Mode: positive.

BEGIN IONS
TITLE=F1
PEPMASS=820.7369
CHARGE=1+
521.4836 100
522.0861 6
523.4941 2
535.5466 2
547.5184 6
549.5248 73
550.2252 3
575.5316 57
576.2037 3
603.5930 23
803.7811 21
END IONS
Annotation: Tentative composition C51H98NO6+. A better scan would help confirm this. Retention time: 65.7 min.

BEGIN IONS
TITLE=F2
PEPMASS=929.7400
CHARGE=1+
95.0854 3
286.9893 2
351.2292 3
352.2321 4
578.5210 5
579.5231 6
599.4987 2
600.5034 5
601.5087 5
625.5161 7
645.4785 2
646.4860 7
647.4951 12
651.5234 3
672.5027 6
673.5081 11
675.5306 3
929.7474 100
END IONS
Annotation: Low-mass fragments fit 95.0854 C7H11+. Formula: undetermined. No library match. Retention time: 66.9 min.

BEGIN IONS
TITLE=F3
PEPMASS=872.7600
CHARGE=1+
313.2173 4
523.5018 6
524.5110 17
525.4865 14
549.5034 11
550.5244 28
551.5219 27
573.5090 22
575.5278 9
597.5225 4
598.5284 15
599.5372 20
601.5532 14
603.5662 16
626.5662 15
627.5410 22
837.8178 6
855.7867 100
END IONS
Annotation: Tentative composition C55H100NO6+. What was isolated is the M+2 isotope of that ion. Retention time: 65.9 min.

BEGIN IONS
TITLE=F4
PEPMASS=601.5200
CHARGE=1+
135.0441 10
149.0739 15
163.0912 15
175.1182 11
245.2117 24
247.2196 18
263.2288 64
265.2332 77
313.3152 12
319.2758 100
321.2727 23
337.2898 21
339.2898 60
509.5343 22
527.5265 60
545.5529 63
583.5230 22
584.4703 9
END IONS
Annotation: Tentative composition C39H69O4+. A better scan would help confirm this. Much of the strong signal is not assigned to this ion. Retention time: 67.7 min.

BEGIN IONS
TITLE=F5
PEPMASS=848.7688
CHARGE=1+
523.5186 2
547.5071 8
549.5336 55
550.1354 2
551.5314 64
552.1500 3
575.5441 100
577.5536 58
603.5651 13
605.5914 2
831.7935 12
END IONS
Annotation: Ion formula C53H102NO6+; adduct and structure open. A better scan would help confirm this. Retention time: 68.1 min.

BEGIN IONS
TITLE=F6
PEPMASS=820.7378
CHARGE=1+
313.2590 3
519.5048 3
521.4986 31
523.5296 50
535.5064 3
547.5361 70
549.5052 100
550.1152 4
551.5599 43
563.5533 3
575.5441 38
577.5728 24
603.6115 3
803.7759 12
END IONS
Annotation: Tentative composition C51H98NO6+. A better scan would help confirm this. Retention time: 66.8 min.

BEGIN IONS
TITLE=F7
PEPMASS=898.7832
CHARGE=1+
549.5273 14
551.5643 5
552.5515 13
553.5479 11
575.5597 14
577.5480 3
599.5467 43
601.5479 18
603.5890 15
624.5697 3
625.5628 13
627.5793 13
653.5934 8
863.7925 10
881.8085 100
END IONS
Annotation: Tentative composition C57H104NO6+. Retention time: 66.7 min.

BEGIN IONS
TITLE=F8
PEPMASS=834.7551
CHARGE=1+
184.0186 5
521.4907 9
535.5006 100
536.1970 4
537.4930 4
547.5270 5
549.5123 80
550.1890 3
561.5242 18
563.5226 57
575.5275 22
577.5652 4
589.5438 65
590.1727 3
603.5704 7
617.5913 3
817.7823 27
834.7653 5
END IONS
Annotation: Tentative composition C52H100NO6+. A better scan would help confirm this. Retention time: 66.6 min.
Peak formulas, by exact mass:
- 521.4907 C34H65O3+
- 561.5242 C37H69O3+
- 575.5275 C37H69NO3+•
- 589.5438 C38H71NO3+•
- 603.5704 C40H75O3+

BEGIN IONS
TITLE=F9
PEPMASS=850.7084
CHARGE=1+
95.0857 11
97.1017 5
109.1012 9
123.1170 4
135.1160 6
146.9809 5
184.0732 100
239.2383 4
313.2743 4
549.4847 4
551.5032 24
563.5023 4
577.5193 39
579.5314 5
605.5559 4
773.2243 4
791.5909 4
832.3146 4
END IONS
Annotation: Low-mass fragments fit 109.1012 C8H13+, 95.0857 C7H11+. Formula: undetermined. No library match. Retention time: 64.0 min.

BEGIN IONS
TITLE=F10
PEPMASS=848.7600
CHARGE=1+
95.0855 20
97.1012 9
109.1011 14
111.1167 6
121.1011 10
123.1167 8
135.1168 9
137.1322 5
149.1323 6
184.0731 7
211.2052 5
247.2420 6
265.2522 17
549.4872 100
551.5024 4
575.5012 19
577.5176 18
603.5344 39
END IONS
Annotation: Tentative composition C53H100NO6+. Retention time: 67.1 min.

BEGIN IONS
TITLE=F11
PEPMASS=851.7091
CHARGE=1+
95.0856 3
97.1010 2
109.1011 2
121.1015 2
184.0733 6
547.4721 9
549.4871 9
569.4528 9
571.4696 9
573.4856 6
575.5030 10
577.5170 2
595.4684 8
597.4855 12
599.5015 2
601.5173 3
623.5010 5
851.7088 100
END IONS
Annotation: Low-mass fragments fit 121.1015 C9H13+, 109.1011 C8H13+, 97.1010 C7H13+, 95.0856 C7H11+. Formula: undetermined. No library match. Retention time: 66.4 min.

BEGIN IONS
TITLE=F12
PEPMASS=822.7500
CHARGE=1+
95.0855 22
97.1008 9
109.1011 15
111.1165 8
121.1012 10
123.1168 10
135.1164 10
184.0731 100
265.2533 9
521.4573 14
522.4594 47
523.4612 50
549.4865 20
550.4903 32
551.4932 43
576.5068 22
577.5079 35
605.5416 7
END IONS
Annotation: Low-mass fragments fit 135.1164 C10H15+, 123.1168 C9H15+, 121.1012 C9H13+, 111.1165 C8H15+, 109.1011 C8H13+, 97.1008 C7H13+, 95.0855 C7H11+. Formula: undetermined. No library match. Retention time: 65.8 min.

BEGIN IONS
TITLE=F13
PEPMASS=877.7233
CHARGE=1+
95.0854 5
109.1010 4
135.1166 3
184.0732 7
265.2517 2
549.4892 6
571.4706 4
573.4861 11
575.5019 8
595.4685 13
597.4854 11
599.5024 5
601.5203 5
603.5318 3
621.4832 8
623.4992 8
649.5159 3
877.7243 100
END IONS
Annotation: Low-mass fragments fit 135.1166 C10H15+, 109.1010 C8H13+, 95.0854 C7H11+. Formula: undetermined. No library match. Retention time: 66.5 min.

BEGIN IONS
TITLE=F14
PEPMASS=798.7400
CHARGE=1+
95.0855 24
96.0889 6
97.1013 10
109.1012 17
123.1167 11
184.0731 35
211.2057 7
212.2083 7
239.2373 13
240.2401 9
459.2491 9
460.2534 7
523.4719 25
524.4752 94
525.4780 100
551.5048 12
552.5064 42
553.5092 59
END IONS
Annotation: Low-mass fragments fit 123.1167 C9H15+, 109.1012 C8H13+, 97.1013 C7H13+, 95.0855 C7H11+. Formula: undetermined. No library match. Retention time: 67.9 min.

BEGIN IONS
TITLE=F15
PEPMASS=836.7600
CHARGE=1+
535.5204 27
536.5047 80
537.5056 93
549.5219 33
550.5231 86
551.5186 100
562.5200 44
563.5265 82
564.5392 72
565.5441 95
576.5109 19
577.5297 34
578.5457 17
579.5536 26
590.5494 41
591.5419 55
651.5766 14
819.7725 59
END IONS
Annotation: Tentative composition C52H100NO6+. What was isolated is the M+2 isotope of that ion. Retention time: 66.8 min.

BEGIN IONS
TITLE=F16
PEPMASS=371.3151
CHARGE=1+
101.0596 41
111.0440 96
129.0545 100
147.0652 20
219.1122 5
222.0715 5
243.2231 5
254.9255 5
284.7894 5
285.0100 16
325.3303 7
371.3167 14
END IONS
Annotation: [M+H]+ of C22H42O4, probably Di(2-ethylhexyl) adipate, CCCCC(CC)COC(=O)CCCCC(=O)OCC(CC)CCCC. Class: Fatty Acyls. Retention time: 65.3 min.
Possible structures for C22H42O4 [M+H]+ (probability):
- Di(2-ethylhexyl) adipate, CCCCC(CC)COC(=O)CCCCC(=O)OCC(CC)CCCC 75%
- Dioctyl adipate, CCCCCCCCOC(=O)CCCCC(=O)OCCCCCCCC 7%
- not listed 18%
Peak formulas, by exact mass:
- 101.0596 C5H9O2+
- 111.0440 C6H7O2+
- 129.0545 C6H9O3+
- 147.0652 C6H11O4+
- 371.3167 C22H43O4+ (precursor)

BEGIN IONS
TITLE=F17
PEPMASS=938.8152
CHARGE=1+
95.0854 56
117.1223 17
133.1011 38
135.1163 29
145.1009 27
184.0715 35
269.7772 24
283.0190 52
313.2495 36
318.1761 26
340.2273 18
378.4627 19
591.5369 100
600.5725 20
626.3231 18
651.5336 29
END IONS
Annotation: Low-mass fragments fit 145.1009 C11H13+, 135.1163 C10H15+, 133.1011 C10H13+, 95.0854 C7H11+. Formula: undetermined. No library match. Retention time: 68.1 min.

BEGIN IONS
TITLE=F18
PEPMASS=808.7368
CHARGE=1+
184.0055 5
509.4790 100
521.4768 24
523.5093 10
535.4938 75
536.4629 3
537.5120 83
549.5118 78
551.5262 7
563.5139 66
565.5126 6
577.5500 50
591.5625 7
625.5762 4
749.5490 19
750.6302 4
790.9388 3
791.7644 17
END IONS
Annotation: Tentative composition C50H98NO6+. Retention time: 66.5 min.
Peak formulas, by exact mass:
- 523.5093 C34H67O3+

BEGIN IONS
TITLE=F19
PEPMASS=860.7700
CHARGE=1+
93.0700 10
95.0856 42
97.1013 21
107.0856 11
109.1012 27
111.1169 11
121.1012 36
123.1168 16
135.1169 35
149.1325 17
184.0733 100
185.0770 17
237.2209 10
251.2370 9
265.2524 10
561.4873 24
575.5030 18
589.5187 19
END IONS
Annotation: Low-mass fragments fit 149.1325 C11H17+, 135.1169 C10H15+, 123.1168 C9H15+, 121.1012 C9H13+, 111.1169 C8H15+, 109.1012 C8H13+, 107.0856 C8H11+, 97.1013 C7H13+, 95.0856 C7H11+, 93.0700 C7H9+. Formula: undetermined. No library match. Retention time: 66.6 min.

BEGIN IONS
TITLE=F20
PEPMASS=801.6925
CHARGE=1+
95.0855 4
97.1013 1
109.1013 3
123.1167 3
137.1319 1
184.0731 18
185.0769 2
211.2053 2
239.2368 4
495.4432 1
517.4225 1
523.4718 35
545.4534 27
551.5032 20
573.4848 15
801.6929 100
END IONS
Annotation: Low-mass fragments fit 123.1167 C9H15+, 109.1013 C8H13+, 95.0855 C7H11+. Formula: undetermined. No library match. Retention time: 68.0 min.

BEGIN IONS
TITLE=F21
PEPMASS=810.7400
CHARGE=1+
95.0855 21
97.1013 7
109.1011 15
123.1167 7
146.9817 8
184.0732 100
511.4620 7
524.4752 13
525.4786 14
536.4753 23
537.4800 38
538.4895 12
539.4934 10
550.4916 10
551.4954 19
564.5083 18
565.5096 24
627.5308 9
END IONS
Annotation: Low-mass fragments fit 123.1167 C9H15+, 109.1011 C8H13+, 97.1013 C7H13+, 95.0855 C7H11+. Formula: undetermined. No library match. Retention time: 67.0 min.

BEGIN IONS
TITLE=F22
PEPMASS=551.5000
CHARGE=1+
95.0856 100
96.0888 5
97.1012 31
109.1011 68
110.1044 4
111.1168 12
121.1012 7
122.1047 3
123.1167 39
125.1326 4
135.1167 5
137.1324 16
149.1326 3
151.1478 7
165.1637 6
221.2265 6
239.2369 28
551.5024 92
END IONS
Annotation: Low-mass fragments fit 165.1637 C12H21+, 151.1478 C11H19+, 137.1324 C10H17+, 135.1167 C10H15+, 123.1167 C9H15+, 121.1012 C9H13+, 111.1168 C8H15+, 109.1011 C8H13+, 97.1012 C7H13+, 95.0856 C7H11+. Formula candidates: C35H67O4+ (score 0.34, explains 89%). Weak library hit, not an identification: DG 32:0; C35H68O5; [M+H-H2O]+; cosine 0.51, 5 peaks. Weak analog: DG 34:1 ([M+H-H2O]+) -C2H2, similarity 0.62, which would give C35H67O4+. Retention time: 67.8 min.

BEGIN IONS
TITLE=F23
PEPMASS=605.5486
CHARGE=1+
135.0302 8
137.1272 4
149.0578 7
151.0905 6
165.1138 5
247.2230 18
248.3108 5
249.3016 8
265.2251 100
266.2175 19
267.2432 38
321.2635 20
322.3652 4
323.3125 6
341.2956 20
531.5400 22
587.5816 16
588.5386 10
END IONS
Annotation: Ion formula C39H73O4+; adduct and structure open. A better scan would help confirm this. Much of the strong signal is not assigned to this ion. Retention time: 66.7 min.

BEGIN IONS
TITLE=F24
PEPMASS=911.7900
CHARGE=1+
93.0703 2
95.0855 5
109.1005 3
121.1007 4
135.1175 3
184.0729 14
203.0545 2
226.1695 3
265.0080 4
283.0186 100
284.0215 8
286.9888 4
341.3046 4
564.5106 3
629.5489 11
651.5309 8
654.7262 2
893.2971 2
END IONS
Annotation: Tentative composition C58H104NO6+. What was isolated is the M+1 isotope of that ion. Retention time: 66.6 min.

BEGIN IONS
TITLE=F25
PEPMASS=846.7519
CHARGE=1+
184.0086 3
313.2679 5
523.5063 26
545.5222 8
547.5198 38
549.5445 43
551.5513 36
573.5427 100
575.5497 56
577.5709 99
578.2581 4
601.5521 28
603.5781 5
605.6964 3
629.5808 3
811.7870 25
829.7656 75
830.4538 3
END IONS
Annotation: Ion formula C53H100NO6+; adduct and structure open. A better scan would help confirm this. Retention time: 66.9 min.

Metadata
Organism: Homo sapiens
Acquired on: LTQ Orbitrap Velos
Preparation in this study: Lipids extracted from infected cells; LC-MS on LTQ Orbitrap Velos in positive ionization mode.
Run details: dose: MOI 5; treatment: icSARS-CoV delta ORF6 mutant infection; strain: 2B4; method: lipidomics, positive ionization, LTQ Orbitrap Velos; time: 48 h post-infection; material: cells
Data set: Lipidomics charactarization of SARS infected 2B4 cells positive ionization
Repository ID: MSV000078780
